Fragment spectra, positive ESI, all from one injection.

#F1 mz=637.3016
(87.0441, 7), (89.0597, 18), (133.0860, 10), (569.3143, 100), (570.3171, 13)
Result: Tentative formulas, best first: C33H49O10S+ (score 0.16, explains 91%). Low-mass fragments fit 89.0597 C4H9O2+, 87.0441 C4H7O2+. RT 3.0 min.

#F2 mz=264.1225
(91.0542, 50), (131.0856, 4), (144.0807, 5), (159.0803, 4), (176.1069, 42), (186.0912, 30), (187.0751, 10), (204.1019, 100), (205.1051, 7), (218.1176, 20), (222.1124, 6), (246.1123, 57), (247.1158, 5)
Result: Tentatively 5-acetamido-4-oxo-6-phenylhexanoic acid, CC(=O)NC(Cc1ccccc1)C(=O)CCC(=O)O (C14H17NO4, [M+H]+). RT 3.0 min.
Peak assignments: 91.0542: C7H7+; 144.0807: C10H10N+; 159.0803: C11H11O+; 176.1069: C11H14NO+ loss of C3H4O3; 186.0912: C12H12NO+ loss of C2H6O3; 187.0751: C12H11O2+ loss of C2H7NO2; 204.1019: C12H14NO2+ loss of C2H4O2; 218.1176: C13H16NO2+ loss of CH2O2; 222.1124: C12H16NO3+ loss of C2H2O; 246.1123: C14H16NO3+ loss of H2O
Possible structures for C14H17NO4 [M+H]+ (probability): 5-acetamido-4-oxo-6-phenylhexanoic acid, CC(=O)NC(Cc1ccccc1)C(=O)CCC(=O)O: 65%; other: 35%

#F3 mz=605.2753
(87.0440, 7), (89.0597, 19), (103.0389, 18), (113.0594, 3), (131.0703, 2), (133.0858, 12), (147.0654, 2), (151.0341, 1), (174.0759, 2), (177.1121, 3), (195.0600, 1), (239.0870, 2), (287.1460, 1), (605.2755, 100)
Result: Low-mass fragments fit 147.0654 C6H11O4+, 131.0703 C6H11O3+, 113.0594 C6H9O2+, 103.0389 C4H7O3+, 89.0597 C4H9O2+, 87.0440 C4H7O2+. RT 3.0 min.

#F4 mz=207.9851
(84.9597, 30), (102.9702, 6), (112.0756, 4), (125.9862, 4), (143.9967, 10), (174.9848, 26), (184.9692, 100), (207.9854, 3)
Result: Likely inorganic or metal-containing ion. RT 3.0 min.

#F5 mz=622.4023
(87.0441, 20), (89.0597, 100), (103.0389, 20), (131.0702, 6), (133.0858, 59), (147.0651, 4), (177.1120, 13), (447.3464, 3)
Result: C27H60NO14+; most likely C27H56O14 as [M+NH4]+. No structure assigned. This scan alone may not settle the call. RT 3.0 min.
Peak assignments: 87.0441: C4H7O2+; 89.0597: C4H9O2+; 103.0389: C4H7O3+; 131.0702: C6H11O3+; 177.1120: C8H17O4+
Possible structures for C27H56O14 [M+NH4]+ (probability): COCCOCCOCCOCCOCCOCCOCCOCCOCCOCCOCCOCCOCCO: 26%; CC(O)COCCOCCOCCOCCOCCOCCOCCOCCOCCOCCOCCOCCO (in silico): 3%; other: 71%

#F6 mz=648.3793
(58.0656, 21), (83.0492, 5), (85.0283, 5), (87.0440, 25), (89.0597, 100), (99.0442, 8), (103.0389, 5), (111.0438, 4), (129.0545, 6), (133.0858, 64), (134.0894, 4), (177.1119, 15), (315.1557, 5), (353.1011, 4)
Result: Best ion formula, uncertain: C28H58NO15+. RT 3.0 min.
Peak assignments: 83.0492: C5H7O+; 85.0283: C4H5O2+; 87.0440: C4H7O2+; 89.0597: C4H9O2+; 99.0442: C5H7O2+; 103.0389: C4H7O3+; 129.0545: C6H9O3+; 177.1119: C8H17O4+

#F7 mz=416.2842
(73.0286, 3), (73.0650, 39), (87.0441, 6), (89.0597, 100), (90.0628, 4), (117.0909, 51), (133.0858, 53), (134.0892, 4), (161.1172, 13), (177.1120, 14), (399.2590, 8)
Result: Likely 3,6,9,12,15,18,21,24-octaoxahexacosan-1-ol, CCOCCOCCOCCOCCOCCOCCOCCOCCO (C18H38O9, [M+NH4]+). Likely class: Organooxygen compounds. RT 3.1 min.
Peak assignments: 73.0650: C4H9O+; 87.0441: C4H7O2+; 89.0597: C4H9O2+; 117.0909: C6H13O2+; 161.1172: C8H17O3+; 177.1120: C8H17O4+; 399.2590: C18H39O9+ loss of NH3
Possible structures for C18H38O9 [M+NH4]+ (probability): 3,6,9,12,15,18,21,24-octaoxahexacosan-1-ol, CCOCCOCCOCCOCCOCCOCCOCCOCCO: 74%; other: 26%

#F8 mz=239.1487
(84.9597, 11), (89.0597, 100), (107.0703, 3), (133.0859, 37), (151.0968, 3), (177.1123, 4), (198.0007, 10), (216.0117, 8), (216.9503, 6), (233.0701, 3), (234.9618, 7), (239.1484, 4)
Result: Likely pentaethylene glycol, OCCOCCOCCOCCOCCO (C10H22O6, [M+H]+). RT 3.1 min.
Peak assignments: 89.0597: C4H9O2+; 239.1484: C10H23O6+ precursor
Possible structures for C10H22O6 [M+H]+ (probability): pentaethylene glycol, OCCOCCOCCOCCOCCO: 87%; other: 13%

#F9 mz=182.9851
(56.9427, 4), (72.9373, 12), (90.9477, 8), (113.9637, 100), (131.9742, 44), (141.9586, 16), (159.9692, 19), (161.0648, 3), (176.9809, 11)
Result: Likely inorganic or metal-containing ion. RT 3.1 min.

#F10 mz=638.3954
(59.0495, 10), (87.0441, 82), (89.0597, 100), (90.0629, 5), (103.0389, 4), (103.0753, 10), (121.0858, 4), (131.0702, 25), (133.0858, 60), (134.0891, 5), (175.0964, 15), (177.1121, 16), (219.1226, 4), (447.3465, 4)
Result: C27H60NO15+; most likely C27H56O15 as [M+NH4]+. No structure assigned. RT 3.1 min.
Peak assignments: 59.0495: C3H7O+; 87.0441: C4H7O2+; 89.0597: C4H9O2+; 103.0389: C4H7O3+; 103.0753: C5H11O2+; 121.0858: C5H13O3+; 131.0702: C6H11O3+; 175.0964: C8H15O4+; 177.1121: C8H17O4+

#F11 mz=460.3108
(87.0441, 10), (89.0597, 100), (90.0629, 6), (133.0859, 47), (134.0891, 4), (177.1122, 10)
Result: C20H46NO10+; most likely C20H42O10 as [M+NH4]+. No structure assigned. Likely class: Organooxygen compounds. RT 3.1 min.
Peak assignments: 87.0441: C4H7O2+; 89.0597: C4H9O2+; 177.1122: C8H17O4+
Possible structures for C20H42O10 [M+NH4]+ (probability): PEG-10EO, CCOCCOCCOCCOCCOCCOCCOCCOCCOCCO: 50%; other: 50%

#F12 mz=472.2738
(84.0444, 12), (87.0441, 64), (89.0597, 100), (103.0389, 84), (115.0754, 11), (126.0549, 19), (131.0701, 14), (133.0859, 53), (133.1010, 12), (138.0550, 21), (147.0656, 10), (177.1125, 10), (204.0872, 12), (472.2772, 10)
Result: Best ion formula, uncertain: C20H42NO11+. RT 3.1 min.
Peak assignments: 87.0441: C4H7O2+; 89.0597: C4H9O2+; 103.0389: C4H7O3+; 115.0754: C6H11O2+; 131.0701: C6H11O3+; 147.0656: C6H11O4+; 177.1125: C8H17O4+; 204.0872: C8H14NO5+; 472.2772: C20H42NO11+ precursor

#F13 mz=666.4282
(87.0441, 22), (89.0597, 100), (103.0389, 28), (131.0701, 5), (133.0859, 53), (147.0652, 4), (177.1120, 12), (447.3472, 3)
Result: C29H64NO15+; most likely C29H60O15 as [M+NH4]+. No structure assigned. RT 3.1 min.
Peak assignments: 87.0441: C4H7O2+; 89.0597: C4H9O2+; 103.0389: C4H7O3+; 131.0701: C6H11O3+; 177.1120: C8H17O4+
Possible structures for C29H60O15 [M+NH4]+ (probability): COCCOCCOCCOCCOCCOCCOCCOCCOCCOCCOCCOCCOCCOCCO: 16%; OCCOCCOCCOCCOCCOCCOCCCOCCOCCOCCOCCOCCOCCOCCO (in silico): 6%; other: 78%

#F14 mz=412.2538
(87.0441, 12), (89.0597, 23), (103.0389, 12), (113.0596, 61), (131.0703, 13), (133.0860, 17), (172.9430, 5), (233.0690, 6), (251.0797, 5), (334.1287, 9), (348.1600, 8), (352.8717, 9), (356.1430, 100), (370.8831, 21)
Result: Low-mass fragments fit 131.0703 C6H11O3+, 113.0596 C6H9O2+, 103.0389 C4H7O3+, 89.0597 C4H9O2+, 87.0441 C4H7O2+. RT 3.1 min.

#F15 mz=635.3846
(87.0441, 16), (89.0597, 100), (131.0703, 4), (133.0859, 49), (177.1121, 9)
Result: Likely HO-PEG14-OH, OCCOCCOCCOCCOCCOCCOCCOCCOCCOCCOCCOCCOCCOCCO (C28H58O15, [M+H]+). RT 3.1 min.
Peak assignments: 87.0441: C4H7O2+; 89.0597: C4H9O2+; 177.1121: C8H17O4+
Possible structures for C28H58O15 [M+H]+ (probability): HO-PEG14-OH, OCCOCCOCCOCCOCCOCCOCCOCCOCCOCCOCCOCCOCCOCCO: 83%; other: 17%

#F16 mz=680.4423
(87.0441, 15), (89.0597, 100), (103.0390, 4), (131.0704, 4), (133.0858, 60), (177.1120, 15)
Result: C30H66NO15+; most likely C30H62O15 as [M+NH4]+. No structure assigned. RT 3.1 min.
Peak assignments: 87.0441: C4H7O2+; 89.0597: C4H9O2+; 131.0704: C6H11O3+; 177.1120: C8H17O4+
Possible structures for C30H62O15 [M+NH4]+ (probability): CCOCCOCCOCCOCCOCCOCCOCCOCCOCCOCCOCCOCCOCCOCCO: 43%; OCCOCCOCCOCCOCCOCCOCCCCOCCOCCOCCOCCOCCOCCOCCO: 17%; other: 40%

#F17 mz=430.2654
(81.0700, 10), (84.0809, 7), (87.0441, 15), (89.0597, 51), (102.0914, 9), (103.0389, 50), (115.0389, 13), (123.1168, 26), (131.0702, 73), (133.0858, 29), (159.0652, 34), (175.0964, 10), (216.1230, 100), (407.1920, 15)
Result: Best ion formula, uncertain: C18H40NO10+. This scan alone may not settle the call. RT 3.2 min.
Peak assignments: 81.0700: C6H9+; 87.0441: C4H7O2+; 89.0597: C4H9O2+; 103.0389: C4H7O3+; 115.0389: C5H7O3+; 123.1168: C9H15+; 131.0702: C6H11O3+; 159.0652: C7H11O4+; 175.0964: C8H15O4+; 216.1230: C10H18NO4+

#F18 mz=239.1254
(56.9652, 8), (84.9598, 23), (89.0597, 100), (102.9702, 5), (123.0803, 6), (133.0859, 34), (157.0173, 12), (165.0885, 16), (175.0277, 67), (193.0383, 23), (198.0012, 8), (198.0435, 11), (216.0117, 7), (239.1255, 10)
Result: C11H20NaO4+; most likely C11H20O4 as [M+Na]+. No structure assigned. This scan alone may not settle the call. RT 3.2 min.
Peak assignments: 89.0597: C4H9O2+; 123.0803: C8H11O+; 165.0885: C8H14NaO2+ loss of C3H6O2; 239.1255: C11H20NaO4+ precursor

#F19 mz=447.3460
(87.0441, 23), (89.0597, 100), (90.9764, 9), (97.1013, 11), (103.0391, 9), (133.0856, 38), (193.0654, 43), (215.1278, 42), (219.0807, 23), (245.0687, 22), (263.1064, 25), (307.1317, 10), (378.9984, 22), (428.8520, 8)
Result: Low-mass fragments fit 103.0391 C4H7O3+, 97.1013 C7H13+, 89.0597 C4H9O2+, 87.0441 C4H7O2+. RT 3.2 min.

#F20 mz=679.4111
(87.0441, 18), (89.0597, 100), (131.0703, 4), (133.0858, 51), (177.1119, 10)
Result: Likely HO-PEG15-OH, OCCOCCOCCOCCOCCOCCOCCOCCOCCOCCOCCOCCOCCOCCOCCO (C30H62O16, [M+H]+). RT 3.2 min.
Peak assignments: 87.0441: C4H7O2+; 89.0597: C4H9O2+; 131.0703: C6H11O3+; 177.1119: C8H17O4+
Possible structures for C30H62O16 [M+H]+ (probability): HO-PEG15-OH, OCCOCCOCCOCCOCCOCCOCCOCCOCCOCCOCCOCCOCCOCCOCCO: 86%; other: 14%

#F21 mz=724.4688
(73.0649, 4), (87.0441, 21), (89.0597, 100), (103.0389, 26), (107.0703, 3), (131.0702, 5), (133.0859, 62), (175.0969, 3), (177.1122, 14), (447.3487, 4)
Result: Best ion formula, uncertain: C32H70NO16+. RT 3.2 min.
Peak assignments: 87.0441: C4H7O2+; 89.0597: C4H9O2+; 103.0389: C4H7O3+; 131.0702: C6H11O3+; 177.1122: C8H17O4+

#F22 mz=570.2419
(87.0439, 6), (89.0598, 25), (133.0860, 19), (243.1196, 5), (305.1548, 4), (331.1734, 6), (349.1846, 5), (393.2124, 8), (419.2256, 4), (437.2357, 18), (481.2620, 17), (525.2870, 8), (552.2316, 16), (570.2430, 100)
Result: Losses from the precursor: H2O to 552.2316. Low-mass fragments fit 89.0598 C4H9O2+, 87.0439 C4H7O2+. RT 3.3 min.

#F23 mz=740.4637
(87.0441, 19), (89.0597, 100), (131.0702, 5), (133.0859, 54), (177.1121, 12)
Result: Likely HO-PEG16-OH, OCCOCCOCCOCCOCCOCCOCCOCCOCCOCCOCCOCCOCCOCCOCCOCCO (C32H66O17, [M+NH4]+). RT 3.3 min.
Peak assignments: 87.0441: C4H7O2+; 89.0597: C4H9O2+; 131.0702: C6H11O3+; 177.1121: C8H17O4+
Possible structures for C32H66O17 [M+NH4]+ (probability): HO-PEG16-OH, OCCOCCOCCOCCOCCOCCOCCOCCOCCOCCOCCOCCOCCOCCOCCOCCO: 84%; other: 16%

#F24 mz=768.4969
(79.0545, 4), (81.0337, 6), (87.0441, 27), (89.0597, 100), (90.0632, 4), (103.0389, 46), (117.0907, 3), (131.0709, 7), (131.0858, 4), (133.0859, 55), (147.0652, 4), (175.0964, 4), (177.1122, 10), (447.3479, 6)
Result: C34H74NO17+; most likely C34H70O17 as [M+NH4]+. No structure assigned. This scan alone may not settle the call. RT 3.3 min.
Peak assignments: 79.0545: C6H7+; 81.0337: C5H5O+; 87.0441: C4H7O2+; 89.0597: C4H9O2+; 103.0389: C4H7O3+; 131.0709: C6H11O3+; 177.1122: C8H17O4+

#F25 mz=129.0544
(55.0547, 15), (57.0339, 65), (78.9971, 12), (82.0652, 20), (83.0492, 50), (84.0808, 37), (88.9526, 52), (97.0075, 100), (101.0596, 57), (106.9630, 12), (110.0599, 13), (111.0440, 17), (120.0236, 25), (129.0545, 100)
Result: Losses from the precursor: H2O to 111.0440, CO to 101.0596, CH2O2 to 83.0492, C2H2O3 to 55.0547. Low-mass fragments fit 111.0440 C6H7O2+, 101.0596 C5H9O2+, 83.0492 C5H7O+, 57.0339 C3H5O+, 55.0547 C4H7+. RT 3.3 min.

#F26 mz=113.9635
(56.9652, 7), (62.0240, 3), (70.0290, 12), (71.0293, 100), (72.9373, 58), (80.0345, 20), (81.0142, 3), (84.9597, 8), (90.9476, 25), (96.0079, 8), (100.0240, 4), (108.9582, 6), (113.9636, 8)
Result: Unassigned. RT 3.3 min.

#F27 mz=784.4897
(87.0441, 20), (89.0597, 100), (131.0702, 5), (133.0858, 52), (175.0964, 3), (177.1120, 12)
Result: Likely HO-PEG17-OH, OCCOCCOCCOCCOCCOCCOCCOCCOCCOCCOCCOCCOCCOCCOCCOCCOCCO (C34H70O18, [M+NH4]+). RT 3.3 min.
Peak assignments: 87.0441: C4H7O2+; 89.0597: C4H9O2+; 131.0702: C6H11O3+; 177.1120: C8H17O4+
Possible structures for C34H70O18 [M+NH4]+ (probability): HO-PEG17-OH, OCCOCCOCCOCCOCCOCCOCCOCCOCCOCCOCCOCCOCCOCCOCCOCCOCCO: 87%; other: 13%

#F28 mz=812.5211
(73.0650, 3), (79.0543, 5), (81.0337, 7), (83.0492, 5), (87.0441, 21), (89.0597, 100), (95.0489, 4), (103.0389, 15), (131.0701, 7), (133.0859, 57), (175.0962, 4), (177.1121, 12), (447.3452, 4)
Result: C36H78NO18+; most likely C36H74O18 as [M+NH4]+. No structure assigned. Likely class: Organooxygen compounds. RT 3.3 min.
Peak assignments: 79.0543: C6H7+; 81.0337: C5H5O+; 83.0492: C5H7O+; 87.0441: C4H7O2+; 89.0597: C4H9O2+; 95.0489: C6H7O+; 103.0389: C4H7O3+; 131.0701: C6H11O3+; 175.0962: C8H15O4+; 177.1121: C8H17O4+
Possible structures for C36H74O18 [M+NH4]+ (probability): CCC(COCCOCCOCCOCCOCCO)(COCCOCCOCCOCCOCCO)COCCOCCOCCOCCOCCO: 30%; CCC(COCCOCCOCCOCCO)(COCCOCCOCCOCCO)COCCOCCOCCOCCOCCOCCOCCO (in silico): 5%; CCC(CO)(COCCOCCOCCOCCOCCOCCOCCO)COCCOCCOCCOCCOCCOCCOCCOCCO (in silico): 4%; other: 61%

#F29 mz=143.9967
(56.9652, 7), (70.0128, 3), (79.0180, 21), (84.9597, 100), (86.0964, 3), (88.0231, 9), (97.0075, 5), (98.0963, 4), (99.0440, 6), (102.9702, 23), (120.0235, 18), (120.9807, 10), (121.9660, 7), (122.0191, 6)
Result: Likely inorganic or metal-containing ion. RT 3.3 min.

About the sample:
Sample origin: Homo sapiens
Instrument: Q Exactive
Study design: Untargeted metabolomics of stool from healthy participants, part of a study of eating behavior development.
Method: C18 RP-UHPLC, Q Exactive, positive mode
Clinical group: healthy
Material: stool
Extract: ethanol-water (9:1)
Title: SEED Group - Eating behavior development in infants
Keywords: Metabolomics
